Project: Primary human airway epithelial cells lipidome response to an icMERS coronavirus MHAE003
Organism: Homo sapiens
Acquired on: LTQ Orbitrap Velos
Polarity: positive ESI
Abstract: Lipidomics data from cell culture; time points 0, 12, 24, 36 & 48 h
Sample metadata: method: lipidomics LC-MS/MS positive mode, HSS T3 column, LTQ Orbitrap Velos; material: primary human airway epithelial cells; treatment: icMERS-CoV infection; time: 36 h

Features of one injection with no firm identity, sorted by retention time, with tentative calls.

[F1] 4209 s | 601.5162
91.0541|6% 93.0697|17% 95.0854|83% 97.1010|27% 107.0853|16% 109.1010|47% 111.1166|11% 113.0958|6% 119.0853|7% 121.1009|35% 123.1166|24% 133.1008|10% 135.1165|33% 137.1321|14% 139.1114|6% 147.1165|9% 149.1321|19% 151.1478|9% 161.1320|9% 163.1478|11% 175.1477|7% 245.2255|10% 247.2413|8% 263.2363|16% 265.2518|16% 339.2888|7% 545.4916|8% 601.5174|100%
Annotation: C39H69O4+; most likely C39H70O5 as [M+H-H2O]+. No structure assigned. (p = 0.85).
Fragment ions: 601.5174 C39H69O4+ (precursor); 545.4916 C36H65O3+ loss of C3H4O; 339.2888 C21H39O3+; 265.2518 C18H33O+; 263.2363 C18H31O+; 247.2413 C18H31+; 245.2255 C18H29+; 175.1477 C13H19+; 163.1478 C12H19+; 161.1320 C12H17+; 151.1478 C11H19+; 149.1321 C11H17+; 147.1165 C11H15+; 139.1114 C9H15O+; 137.1321 C10H17+; 135.1165 C10H15+; 133.1008 C10H13+; 123.1166 C9H15+; 121.1009 C9H13+; 119.0853 C9H11+; 113.0958 C7H13O+; 111.1166 C8H15+; 109.1010 C8H13+; 107.0853 C8H11+; 97.1010 C7H13+; 95.0854 C7H11+; 93.0697 C7H9+; 91.0541 C7H7+

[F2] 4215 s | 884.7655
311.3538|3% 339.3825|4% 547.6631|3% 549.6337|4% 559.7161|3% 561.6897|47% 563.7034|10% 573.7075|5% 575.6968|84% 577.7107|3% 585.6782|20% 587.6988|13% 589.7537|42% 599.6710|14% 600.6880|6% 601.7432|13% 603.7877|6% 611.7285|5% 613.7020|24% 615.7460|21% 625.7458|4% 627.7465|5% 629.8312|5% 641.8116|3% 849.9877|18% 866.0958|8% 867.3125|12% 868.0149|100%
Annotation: Ion formula probably C56H102NO6+.

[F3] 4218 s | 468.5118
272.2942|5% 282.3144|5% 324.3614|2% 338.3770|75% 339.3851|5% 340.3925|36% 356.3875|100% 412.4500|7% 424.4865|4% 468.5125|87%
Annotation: C31H66NO+; most likely C31H66NO as [M]+. No structure assigned. (p = 0.85).
Fragment ions: 468.5125 C31H66NO+ (precursor); 424.4865 C29H62N+ loss of C2H4O; 412.4500 C27H58NO+ loss of C4H8; 356.3875 C23H50NO+ loss of C8H16; 340.3925 C23H50N+ loss of C8H16O; 338.3770 C23H48N+ loss of C8H18O; 282.3144 C19H40N+ loss of C12H26O; 272.2942 C17H38NO+ loss of C14H28

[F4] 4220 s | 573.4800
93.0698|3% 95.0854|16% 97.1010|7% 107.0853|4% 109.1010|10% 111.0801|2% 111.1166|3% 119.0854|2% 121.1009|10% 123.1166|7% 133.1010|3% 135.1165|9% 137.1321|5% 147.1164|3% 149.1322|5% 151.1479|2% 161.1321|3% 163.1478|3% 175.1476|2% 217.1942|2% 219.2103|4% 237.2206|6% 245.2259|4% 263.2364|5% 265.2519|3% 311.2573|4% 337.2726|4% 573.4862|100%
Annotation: Tentative formulas, best first: C32H65N2O6+ 0.15. Low-mass fragments fit 163.1478 C12H19+, 161.1321 C12H17+, 151.1479 C11H19+, 149.1322 C11H17+, 147.1164 C11H15+, 137.1321 C10H17+, 135.1165 C10H15+, 133.1010 C10H13+, 123.1166 C9H15+, 121.1009 C9H13+, 119.0854 C9H11+, 111.1166 C8H15+, 109.1010 C8H13+, 107.0853 C8H11+, 97.1010 C7H13+, 95.0854 C7H11+, 93.0698 C7H9+.

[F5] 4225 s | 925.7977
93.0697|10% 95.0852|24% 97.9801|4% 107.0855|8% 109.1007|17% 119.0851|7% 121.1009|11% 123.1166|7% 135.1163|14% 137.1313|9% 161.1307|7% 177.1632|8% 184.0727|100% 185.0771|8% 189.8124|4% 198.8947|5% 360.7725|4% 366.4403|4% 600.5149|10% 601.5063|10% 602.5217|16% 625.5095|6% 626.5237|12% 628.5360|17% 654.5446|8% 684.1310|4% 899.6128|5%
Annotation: Low-mass fragments fit 135.1163 C10H15+, 123.1166 C9H15+, 121.1009 C9H13+, 119.0851 C9H11+, 109.1007 C8H13+, 107.0855 C8H11+, 95.0852 C7H11+, 93.0697 C7H9+.

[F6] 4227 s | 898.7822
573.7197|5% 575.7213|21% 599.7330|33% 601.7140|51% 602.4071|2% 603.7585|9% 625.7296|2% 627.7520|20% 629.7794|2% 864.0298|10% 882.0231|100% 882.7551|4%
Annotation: Ion formula probably C57H104NO6+. Some main peaks are unassigned, so the spectrum may be mixed.

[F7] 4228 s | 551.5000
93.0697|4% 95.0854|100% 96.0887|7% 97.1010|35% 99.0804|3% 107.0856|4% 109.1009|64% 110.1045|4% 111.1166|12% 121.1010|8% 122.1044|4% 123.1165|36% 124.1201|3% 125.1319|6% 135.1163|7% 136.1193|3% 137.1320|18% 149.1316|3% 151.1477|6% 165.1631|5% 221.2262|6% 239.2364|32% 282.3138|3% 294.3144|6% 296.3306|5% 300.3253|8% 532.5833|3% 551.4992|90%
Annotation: Composition C35H67O4+; not identified further. Likely class: Glycerolipids. (p = 1.00).
Fragment ions: 551.4992 C35H67O4+ (precursor); 239.2364 C16H31O+; 221.2262 C16H29+; 165.1631 C12H21+; 151.1477 C11H19+; 137.1320 C10H17+; 135.1163 C10H15+; 125.1319 C9H17+; 123.1165 C9H15+; 121.1010 C9H13+; 111.1166 C8H15+; 109.1009 C8H13+; 97.1010 C7H13+; 95.0854 C7H11+; 93.0697 C7H9+

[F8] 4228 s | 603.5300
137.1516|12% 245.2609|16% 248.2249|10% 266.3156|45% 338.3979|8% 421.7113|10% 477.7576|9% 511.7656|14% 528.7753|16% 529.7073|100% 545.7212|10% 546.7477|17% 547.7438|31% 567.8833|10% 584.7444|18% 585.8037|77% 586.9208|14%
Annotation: Composition C39H71O4+; not identified further. This scan alone may not settle the call.

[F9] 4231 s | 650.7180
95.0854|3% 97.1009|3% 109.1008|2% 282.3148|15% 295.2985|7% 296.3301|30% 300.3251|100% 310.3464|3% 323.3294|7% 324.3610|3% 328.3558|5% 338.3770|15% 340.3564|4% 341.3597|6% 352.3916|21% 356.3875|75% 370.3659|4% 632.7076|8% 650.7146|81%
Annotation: Tentative formulas, best first: C44H92NO+ 0.51. Top candidate: [M+H]+ of C44H91NO. Assuming C44H92NO+: fragment formulas: 632.7076 C44H90N+, 356.3875 C23H50NO+, 352.3916 C24H50N+, 340.3564 C22H46NO+, 338.3770 C23H48N+, 328.3558 C21H46NO+, 323.3294 C22H43O+, 300.3251 C19H42NO+, 296.3301 C20H42N+, 295.2985 C20H39O+, 282.3148 C19H40N+.

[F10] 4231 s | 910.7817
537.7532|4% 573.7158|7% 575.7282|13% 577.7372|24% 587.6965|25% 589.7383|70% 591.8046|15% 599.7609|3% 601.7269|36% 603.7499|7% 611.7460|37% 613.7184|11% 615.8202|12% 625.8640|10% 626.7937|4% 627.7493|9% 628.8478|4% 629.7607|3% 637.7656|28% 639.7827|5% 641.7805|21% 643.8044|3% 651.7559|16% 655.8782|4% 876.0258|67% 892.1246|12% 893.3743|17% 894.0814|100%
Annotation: Ion formula probably C58H104NO6+.

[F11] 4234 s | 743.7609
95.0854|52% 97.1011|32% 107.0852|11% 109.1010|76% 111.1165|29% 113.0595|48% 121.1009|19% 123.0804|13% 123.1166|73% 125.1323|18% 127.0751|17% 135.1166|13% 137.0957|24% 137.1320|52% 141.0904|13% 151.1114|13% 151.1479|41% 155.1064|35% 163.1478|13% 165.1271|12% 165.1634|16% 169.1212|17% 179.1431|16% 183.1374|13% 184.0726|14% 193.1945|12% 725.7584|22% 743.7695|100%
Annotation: Tentative formulas, best first: C51H99O2+ 0.69. Top candidate: [M+H]+ of C51H98O2. Assuming C51H99O2+: fragment formulas: 193.1945 C14H25+, 183.1374 C11H19O2+, 179.1431 C12H19O+, 169.1212 C10H17O2+, 165.1634 C12H21+, 165.1271 C11H17O+, 163.1478 C12H19+, 155.1064 C9H15O2+, 151.1479 C11H19+, 151.1114 C10H15O+, 141.0904 C8H13O2+, 137.1320 C10H17+, 137.0957 C9H13O+, 135.1166 C10H15+, 127.0751 C7H11O2+, 125.1323 C9H17+, 123.1166 C9H15+, 123.0804 C8H11O+, 121.1009 C9H13+, 113.0595 C6H9O2+, 111.1165 C8H15+, 109.1010 C8H13+, 107.0852 C8H11+, 97.1011 C7H13+, 95.0854 C7H11+.

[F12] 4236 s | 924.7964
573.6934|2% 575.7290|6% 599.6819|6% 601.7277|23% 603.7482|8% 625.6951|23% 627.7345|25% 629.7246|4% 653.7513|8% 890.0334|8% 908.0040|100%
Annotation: Ion formula probably C59H106NO6+. This scan alone may not settle the call. Some main peaks are unassigned, so the spectrum may be mixed.

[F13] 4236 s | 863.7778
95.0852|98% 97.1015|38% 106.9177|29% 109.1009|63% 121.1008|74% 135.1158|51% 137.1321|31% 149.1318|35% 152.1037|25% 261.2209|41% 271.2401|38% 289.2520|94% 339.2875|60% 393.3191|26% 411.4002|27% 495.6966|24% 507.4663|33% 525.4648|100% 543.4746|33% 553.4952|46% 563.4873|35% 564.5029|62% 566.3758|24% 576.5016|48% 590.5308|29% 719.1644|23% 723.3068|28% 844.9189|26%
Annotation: Low-mass fragments fit 149.1318 C11H17+, 137.1321 C10H17+, 135.1158 C10H15+, 121.1008 C9H13+, 109.1009 C8H13+, 97.1015 C7H13+, 95.0852 C7H11+.

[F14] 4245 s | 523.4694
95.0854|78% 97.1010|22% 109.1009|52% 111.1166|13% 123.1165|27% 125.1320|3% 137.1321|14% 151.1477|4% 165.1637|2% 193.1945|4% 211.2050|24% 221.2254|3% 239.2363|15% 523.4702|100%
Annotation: Ion formula probably C33H63O4+.
Fragment ions: 523.4702 C33H63O4+ (precursor); 239.2363 C16H31O+; 221.2254 C16H29+; 211.2050 C14H27O+; 193.1945 C14H25+; 151.1477 C11H19+; 137.1321 C10H17+; 123.1165 C9H15+; 111.1166 C8H15+; 109.1009 C8H13+; 97.1010 C7H13+; 95.0854 C7H11+

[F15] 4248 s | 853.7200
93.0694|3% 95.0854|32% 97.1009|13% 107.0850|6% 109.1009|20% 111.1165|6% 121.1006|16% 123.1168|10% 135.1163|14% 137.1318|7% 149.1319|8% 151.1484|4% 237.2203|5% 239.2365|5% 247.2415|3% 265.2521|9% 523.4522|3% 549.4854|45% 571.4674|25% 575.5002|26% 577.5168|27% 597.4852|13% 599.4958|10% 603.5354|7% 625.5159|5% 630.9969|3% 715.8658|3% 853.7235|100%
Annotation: C53H98NaO6+; most likely C53H98O6 as [M+Na]+. No structure assigned. This scan alone may not settle the call. (p = 0.87).
Fragment ions: 853.7235 C53H98NaO6+ (precursor); 625.5159 C39H70NaO4+; 603.5354 C39H71O4+; 599.4958 C37H68NaO4+; 597.4852 C37H66NaO4+; 265.2521 C18H33O+; 247.2415 C18H31+; 239.2365 C16H31O+; 237.2203 C16H29O+; 151.1484 C11H19+; 149.1319 C11H17+; 137.1318 C10H17+; 135.1163 C10H15+; 123.1168 C9H15+; 121.1006 C9H13+; 111.1165 C8H15+; 109.1009 C8H13+; 107.0850 C8H11+; 97.1009 C7H13+; 95.0854 C7H11+; 93.0694 C7H9+

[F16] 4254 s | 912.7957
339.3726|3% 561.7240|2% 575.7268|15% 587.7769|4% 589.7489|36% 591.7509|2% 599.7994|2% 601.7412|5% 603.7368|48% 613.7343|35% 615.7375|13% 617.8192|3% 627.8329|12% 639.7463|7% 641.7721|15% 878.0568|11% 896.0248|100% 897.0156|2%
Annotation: Ion formula probably C58H106NO6+.

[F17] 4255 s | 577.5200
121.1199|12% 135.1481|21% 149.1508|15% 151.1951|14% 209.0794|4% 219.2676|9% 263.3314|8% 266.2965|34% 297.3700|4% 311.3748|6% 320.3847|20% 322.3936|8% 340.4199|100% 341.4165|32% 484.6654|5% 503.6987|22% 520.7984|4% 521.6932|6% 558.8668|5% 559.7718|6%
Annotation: Composition C37H69O4+; not identified further. This scan alone may not settle the call.

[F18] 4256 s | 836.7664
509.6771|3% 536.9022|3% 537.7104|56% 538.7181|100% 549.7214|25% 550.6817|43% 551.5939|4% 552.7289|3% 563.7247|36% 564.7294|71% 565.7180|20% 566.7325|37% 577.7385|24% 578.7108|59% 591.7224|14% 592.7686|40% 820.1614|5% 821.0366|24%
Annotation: Composition C52H102NO6+; not identified further. This scan alone may not settle the call.

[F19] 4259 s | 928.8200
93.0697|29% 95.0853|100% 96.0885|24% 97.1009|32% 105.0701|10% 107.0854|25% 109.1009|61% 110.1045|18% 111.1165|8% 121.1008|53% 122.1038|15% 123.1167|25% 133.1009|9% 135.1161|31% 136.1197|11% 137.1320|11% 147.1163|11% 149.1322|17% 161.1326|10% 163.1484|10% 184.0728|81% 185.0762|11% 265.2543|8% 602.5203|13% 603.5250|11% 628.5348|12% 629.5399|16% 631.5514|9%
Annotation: Low-mass fragments fit 163.1484 C12H19+, 161.1326 C12H17+, 149.1322 C11H17+, 147.1163 C11H15+, 137.1320 C10H17+, 135.1161 C10H15+, 133.1009 C10H13+, 123.1167 C9H15+, 121.1008 C9H13+, 111.1165 C8H15+, 109.1009 C8H13+, 107.0854 C8H11+, 105.0701 C8H9+, 97.1009 C7H13+, 95.0853 C7H11+, 93.0697 C7H9+.
